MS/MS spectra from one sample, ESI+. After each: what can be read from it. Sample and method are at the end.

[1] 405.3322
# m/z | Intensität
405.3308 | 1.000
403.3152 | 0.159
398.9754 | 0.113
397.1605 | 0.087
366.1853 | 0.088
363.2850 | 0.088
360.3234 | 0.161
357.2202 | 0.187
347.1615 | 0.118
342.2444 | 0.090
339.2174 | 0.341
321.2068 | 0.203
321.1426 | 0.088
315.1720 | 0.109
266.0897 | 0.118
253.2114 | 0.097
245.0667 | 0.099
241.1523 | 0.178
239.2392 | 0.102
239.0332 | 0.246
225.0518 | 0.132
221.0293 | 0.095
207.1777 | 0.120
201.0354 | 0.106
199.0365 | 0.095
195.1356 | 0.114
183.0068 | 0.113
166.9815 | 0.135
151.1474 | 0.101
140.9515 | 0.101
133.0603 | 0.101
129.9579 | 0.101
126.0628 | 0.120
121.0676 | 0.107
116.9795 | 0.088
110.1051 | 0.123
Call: Neutral losses: C3H6 to 363.2850. Fragments with one fitting formula: 151.1474 C11H19+. Formula: undetermined. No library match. Retention 565 s.

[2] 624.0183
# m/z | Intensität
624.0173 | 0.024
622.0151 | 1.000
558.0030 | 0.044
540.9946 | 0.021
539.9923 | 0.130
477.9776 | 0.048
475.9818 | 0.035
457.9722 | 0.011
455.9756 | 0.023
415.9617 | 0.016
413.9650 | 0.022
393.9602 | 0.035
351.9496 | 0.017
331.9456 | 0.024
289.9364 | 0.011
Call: Reads as inorganic or metal-containing ion. Estimated probability 0.80. Retention 591 s.

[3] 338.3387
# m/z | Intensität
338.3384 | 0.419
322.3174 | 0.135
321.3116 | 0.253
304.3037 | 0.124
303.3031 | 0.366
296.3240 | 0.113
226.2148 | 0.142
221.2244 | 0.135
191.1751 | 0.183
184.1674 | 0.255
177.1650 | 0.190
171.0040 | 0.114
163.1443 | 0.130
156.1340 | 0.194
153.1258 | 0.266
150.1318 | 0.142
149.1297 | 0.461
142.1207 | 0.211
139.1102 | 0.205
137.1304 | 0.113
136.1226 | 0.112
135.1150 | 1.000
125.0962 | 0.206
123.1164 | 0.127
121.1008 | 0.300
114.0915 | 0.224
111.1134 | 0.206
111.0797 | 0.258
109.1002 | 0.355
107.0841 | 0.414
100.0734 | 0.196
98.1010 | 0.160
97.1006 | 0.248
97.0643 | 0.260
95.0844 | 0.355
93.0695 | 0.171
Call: The ion is C22H44NO+. This scan alone may not settle the call. Retention 632 s.

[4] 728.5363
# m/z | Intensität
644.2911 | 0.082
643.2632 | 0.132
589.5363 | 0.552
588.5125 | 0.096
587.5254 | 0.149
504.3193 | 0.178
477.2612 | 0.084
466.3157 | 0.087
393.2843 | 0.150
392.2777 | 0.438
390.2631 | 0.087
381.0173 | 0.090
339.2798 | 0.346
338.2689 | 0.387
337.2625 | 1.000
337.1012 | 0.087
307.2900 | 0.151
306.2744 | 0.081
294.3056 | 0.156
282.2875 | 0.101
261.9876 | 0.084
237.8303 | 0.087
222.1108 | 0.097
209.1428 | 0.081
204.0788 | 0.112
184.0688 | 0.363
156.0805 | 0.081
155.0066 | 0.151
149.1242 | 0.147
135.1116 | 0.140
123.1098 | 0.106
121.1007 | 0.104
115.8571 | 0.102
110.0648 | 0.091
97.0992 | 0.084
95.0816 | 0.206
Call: Fragments with one fitting formula: 156.0805 C11H10N+, 135.1116 C5H15N2O2+, 121.1007 C9H13+. Formula: undetermined. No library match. Retention 573 s.

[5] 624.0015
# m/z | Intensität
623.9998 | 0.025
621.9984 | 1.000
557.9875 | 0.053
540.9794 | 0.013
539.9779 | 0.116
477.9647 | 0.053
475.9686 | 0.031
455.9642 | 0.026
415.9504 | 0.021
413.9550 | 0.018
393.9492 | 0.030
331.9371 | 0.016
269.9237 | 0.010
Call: Reads as inorganic or metal-containing ion. Estimated probability 0.80. Retention 623 s.

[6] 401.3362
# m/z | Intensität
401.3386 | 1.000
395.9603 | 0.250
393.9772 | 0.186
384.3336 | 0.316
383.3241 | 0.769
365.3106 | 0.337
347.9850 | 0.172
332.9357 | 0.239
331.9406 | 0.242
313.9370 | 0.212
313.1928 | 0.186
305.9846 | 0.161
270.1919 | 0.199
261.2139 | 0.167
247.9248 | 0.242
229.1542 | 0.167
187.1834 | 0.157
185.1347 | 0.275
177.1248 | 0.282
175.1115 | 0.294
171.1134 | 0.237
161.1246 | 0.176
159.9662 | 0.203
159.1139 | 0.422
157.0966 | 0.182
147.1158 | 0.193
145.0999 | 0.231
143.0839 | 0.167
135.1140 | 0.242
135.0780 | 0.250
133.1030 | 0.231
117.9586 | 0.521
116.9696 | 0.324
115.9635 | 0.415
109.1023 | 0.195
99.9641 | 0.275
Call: Neutral losses: H2O to 383.3241. Fragments with one fitting formula: 147.1158 C11H15+, 145.0999 C11H13+, 143.0839 C11H11+. Formula: undetermined. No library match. Retention 575 s.

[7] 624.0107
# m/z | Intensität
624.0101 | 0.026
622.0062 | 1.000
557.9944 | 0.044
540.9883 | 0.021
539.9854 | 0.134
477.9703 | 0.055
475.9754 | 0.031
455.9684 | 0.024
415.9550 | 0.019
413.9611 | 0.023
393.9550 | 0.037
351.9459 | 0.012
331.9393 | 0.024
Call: Reads as inorganic or metal-containing ion. Estimated probability 0.80. Retention 621 s.

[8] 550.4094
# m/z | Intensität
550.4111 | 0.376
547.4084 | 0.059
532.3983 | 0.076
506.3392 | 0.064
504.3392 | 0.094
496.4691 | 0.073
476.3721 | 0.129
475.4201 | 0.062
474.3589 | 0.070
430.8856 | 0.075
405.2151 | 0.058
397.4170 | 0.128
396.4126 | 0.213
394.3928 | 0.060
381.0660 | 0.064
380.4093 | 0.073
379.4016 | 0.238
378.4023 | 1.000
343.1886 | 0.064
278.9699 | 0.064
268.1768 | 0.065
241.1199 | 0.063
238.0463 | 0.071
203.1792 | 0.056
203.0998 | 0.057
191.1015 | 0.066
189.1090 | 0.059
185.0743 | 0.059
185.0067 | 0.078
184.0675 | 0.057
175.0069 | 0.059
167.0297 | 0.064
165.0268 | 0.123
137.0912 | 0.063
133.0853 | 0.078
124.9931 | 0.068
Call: Ion formula probably C32H56NO6+. Much of the strong signal is not assigned to this ion. Retention 593 s.

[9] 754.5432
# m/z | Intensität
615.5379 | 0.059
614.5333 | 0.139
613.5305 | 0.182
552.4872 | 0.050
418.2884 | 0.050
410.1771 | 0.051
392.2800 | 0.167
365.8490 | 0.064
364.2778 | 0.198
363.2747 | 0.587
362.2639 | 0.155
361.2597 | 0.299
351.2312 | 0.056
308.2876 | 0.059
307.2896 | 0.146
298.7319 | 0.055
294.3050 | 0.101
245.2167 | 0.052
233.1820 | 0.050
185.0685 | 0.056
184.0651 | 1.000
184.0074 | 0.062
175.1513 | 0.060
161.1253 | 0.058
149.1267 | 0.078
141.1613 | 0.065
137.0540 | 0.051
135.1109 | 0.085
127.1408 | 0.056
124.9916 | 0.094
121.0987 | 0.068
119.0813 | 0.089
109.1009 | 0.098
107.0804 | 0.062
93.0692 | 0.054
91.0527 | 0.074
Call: Fragments with one fitting formula: 109.1009 C8H13+, 107.0804 C3H11N2O2+, 93.0692 C7H9+. Formula: undetermined. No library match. Retention 622 s.

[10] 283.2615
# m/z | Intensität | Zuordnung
248.2527 | 0.126 | 
242.1410 | 0.119 | 
201.0635 | 0.111 | 
191.1785 | 0.262 | 
178.1747 | 0.104 | 
177.1636 | 0.313 | 
167.1431 | 0.157 | 
163.1463 | 0.349 | 
153.1530 | 0.102 | 
153.1280 | 0.212 | 
152.0504 | 0.117 | 
150.1360 | 0.202 | 
149.1312 | 0.815 | C11H17+ (C7H18O2 lost)
147.1109 | 0.149 | 
139.1123 | 0.315 | 
135.1154 | 1.000 | C10H15+ (C8H20O2 lost)
134.0948 | 0.376 | 
129.1299 | 0.117 | 
125.0956 | 0.303 | C8H13O+ (C10H22O lost)
123.1163 | 0.185 | C9H15+ (C9H20O2 lost)
122.1061 | 0.175 | 
121.1222 | 0.119 | 
121.1002 | 0.593 | C9H13+ (C9H22O2 lost)
112.0821 | 0.117 | 
111.1159 | 0.181 | C8H15+ (C10H20O2 lost)
111.0792 | 0.283 | C7H11O+ (C11H24O lost)
109.1001 | 0.226 | C8H13+ (C10H22O2 lost)
107.0842 | 0.554 | C8H11+ (C10H24O2 lost)
105.0700 | 0.135 | C8H9+ (C10H26O2 lost)
102.0930 | 0.131 | 
97.1002 | 0.294 | C7H13+ (C11H22O2 lost)
97.0824 | 0.105 | 
97.0636 | 0.381 | C6H9O+ (C12H26O lost)
95.0858 | 0.286 | C7H11+ (C11H24O2 lost)
93.0682 | 0.422 | 
91.0533 | 0.146 | C7H7+ (C11H28O2 lost)
Call: The ion is C18H35O2+. This scan alone may not settle the call. Estimated probability 0.94. Retention 563 s.

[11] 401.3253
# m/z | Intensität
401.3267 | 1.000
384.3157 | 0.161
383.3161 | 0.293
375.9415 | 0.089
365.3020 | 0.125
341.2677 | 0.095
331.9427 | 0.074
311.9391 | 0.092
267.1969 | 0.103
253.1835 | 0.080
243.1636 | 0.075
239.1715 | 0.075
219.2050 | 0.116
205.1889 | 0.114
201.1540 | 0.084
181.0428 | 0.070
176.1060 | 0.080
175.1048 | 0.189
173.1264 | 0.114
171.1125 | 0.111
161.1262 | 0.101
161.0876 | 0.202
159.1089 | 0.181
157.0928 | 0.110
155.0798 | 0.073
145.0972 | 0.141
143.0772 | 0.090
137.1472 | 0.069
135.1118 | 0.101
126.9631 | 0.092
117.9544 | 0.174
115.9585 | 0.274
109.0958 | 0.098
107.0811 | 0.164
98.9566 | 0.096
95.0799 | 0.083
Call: Neutral losses: 2 H2O to 365.3020. Fragments with one fitting formula: 135.1118 C5H15N2O2+, 107.0811 C3H11N2O2+. Formula: undetermined. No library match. Retention 576 s.

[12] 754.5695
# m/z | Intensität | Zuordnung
667.3354 | 0.062 | 
650.4467 | 0.065 | 
631.2054 | 0.069 | 
613.5513 | 0.132 | C41H73O3+ (C2H8NO4P lost)
611.5330 | 0.087 | C41H71O3+ (C2H10NO4P lost)
509.3660 | 0.079 | 
466.3354 | 0.062 | 
451.2753 | 0.079 | 
392.2894 | 0.290 | C20H43NO4P+
365.2965 | 0.091 | 
364.2920 | 0.273 | 
363.2870 | 0.503 | C23H39O3+
362.2733 | 0.139 | 
361.2724 | 0.374 | C23H37O3+
339.8744 | 0.062 | 
339.2948 | 0.106 | 
336.2224 | 0.080 | 
307.2937 | 0.139 | 
294.3202 | 0.111 | 
269.2275 | 0.093 | 
239.0579 | 0.063 | 
206.1605 | 0.060 | 
189.1291 | 0.067 | 
186.1313 | 0.086 | 
185.0761 | 0.080 | 
184.9913 | 0.069 | 
184.0722 | 1.000 | 
183.2140 | 0.062 | 
166.0735 | 0.084 | 
135.1157 | 0.063 | C10H15+
133.1004 | 0.065 | C10H13+
121.1003 | 0.134 | C9H13+
119.0876 | 0.060 | 
111.1211 | 0.071 | 
109.1012 | 0.100 | C8H13+
108.0872 | 0.065 | 
Call: Ion formula probably C43H81NO7P+. Estimated probability 0.56. Retention 631 s.

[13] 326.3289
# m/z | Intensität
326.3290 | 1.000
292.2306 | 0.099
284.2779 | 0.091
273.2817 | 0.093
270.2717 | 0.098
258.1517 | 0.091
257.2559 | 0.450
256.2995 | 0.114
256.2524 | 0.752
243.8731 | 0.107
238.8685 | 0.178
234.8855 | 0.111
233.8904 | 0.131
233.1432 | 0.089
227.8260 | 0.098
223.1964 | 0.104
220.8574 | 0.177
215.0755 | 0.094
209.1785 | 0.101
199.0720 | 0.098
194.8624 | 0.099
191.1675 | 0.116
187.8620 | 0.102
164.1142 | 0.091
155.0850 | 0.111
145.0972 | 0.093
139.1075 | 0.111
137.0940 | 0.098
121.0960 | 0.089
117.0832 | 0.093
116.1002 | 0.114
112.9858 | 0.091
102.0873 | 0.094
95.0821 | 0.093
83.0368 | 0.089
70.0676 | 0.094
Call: Fragments with one fitting formula: 121.0960 C4H13N2O2+. Formula: undetermined. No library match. Retention 625 s.

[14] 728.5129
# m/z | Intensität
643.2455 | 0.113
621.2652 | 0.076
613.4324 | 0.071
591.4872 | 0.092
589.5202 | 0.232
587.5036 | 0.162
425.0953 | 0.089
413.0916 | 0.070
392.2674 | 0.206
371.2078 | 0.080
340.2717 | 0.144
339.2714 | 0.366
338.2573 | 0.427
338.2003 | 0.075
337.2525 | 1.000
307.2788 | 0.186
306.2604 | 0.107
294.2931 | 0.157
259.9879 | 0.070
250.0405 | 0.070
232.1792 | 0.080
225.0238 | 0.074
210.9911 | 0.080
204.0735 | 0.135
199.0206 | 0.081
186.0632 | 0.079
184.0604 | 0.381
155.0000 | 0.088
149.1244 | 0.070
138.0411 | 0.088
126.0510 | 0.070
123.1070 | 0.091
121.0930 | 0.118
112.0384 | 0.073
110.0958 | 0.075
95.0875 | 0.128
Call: Fragments with one fitting formula: 112.0384 C5H6NO2+, 110.0958 C7H12N+. Formula: undetermined. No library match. Retention 572 s.

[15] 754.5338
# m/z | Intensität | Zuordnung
615.5259 | 0.111 | 
614.5231 | 0.160 | C36H73NO4P+ (C6H4O4 lost)
613.5239 | 0.180 | 
611.5045 | 0.096 | 
573.4443 | 0.107 | 
569.6367 | 0.081 | 
504.3143 | 0.113 | 
424.3092 | 0.079 | 
393.2758 | 0.126 | 
392.2717 | 0.127 | 
364.2726 | 0.284 | 
363.2684 | 0.625 | 
362.2560 | 0.187 | 
361.2552 | 0.438 | 
337.2504 | 0.078 | C24H33O+
334.7182 | 0.075 | 
308.2881 | 0.129 | 
307.2843 | 0.287 | 
294.3005 | 0.080 | 
209.1394 | 0.079 | 
203.1681 | 0.112 | 
185.1190 | 0.107 | C13H15N+•
184.0632 | 1.000 | 
168.1728 | 0.075 | C11H22N+
149.0935 | 0.085 | 
147.1100 | 0.107 | 
147.0024 | 0.094 | 
146.9756 | 0.077 | 
135.1124 | 0.142 | 
129.0457 | 0.162 | 
124.9988 | 0.104 | C2H6O4P+
123.1156 | 0.079 | C9H15+
121.0964 | 0.111 | 
111.1125 | 0.118 | 
107.0785 | 0.115 | 
93.0657 | 0.201 | 
Call: Ion formula probably C42H77NO8P+. Retention 624 s.

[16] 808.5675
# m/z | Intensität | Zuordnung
808.5677 | 0.806 | precursor
806.5493 | 0.020 | 
751.5002 | 0.063 | 
750.4960 | 0.268 | 
749.4943 | 0.535 | C39H74O11P+ (C3H9N lost)
745.3799 | 0.014 | 
727.4001 | 0.015 | 
724.4436 | 0.020 | 
665.3634 | 0.018 | 
627.5121 | 0.060 | 
626.5078 | 0.243 | 
625.5044 | 0.647 | 
623.4847 | 0.018 | 
605.5295 | 0.024 | 
604.6262 | 0.017 | 
604.5243 | 0.113 | 
603.6329 | 0.018 | 
603.5214 | 0.326 | 
526.3093 | 0.017 | 
504.3380 | 0.026 | 
468.2513 | 0.018 | 
467.2399 | 0.033 | 
465.2293 | 0.020 | 
439.2108 | 0.017 | 
265.2461 | 0.055 | 
185.0728 | 0.042 | 
184.0693 | 0.571 | 
164.9884 | 0.032 | 
161.1278 | 0.015 | 
149.1272 | 0.015 | 
147.9812 | 0.025 | 
146.9788 | 1.000 | C3HNO6+•
137.1305 | 0.017 | 
123.1137 | 0.014 | 
104.1043 | 0.016 | 
95.0836 | 0.017 | 
Call: C42H83NO11P+; most likely C42H82NO11P as [M+H]+. No structure assigned. Likely class: Glycerophospholipids. This scan alone may not settle the call. Estimated probability 0.71. Retention 610 s.
Structure candidates for C42H82NO11P [M+H]+, most likely first: CCCCCCCCCCCCCCCC(=O)OCC(COP(=O)([O-])OCC[N+](C)(C)C)OC(=O)CCCCCCCC1OOC(CCCCCCCC)O1 28%; other 72%

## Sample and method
Sample origin: Homo sapiens
Acquired on: maXis
Preparation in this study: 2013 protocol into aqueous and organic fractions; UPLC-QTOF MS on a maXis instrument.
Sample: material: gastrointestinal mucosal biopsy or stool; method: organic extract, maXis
Data set: Human dataset
MassIVE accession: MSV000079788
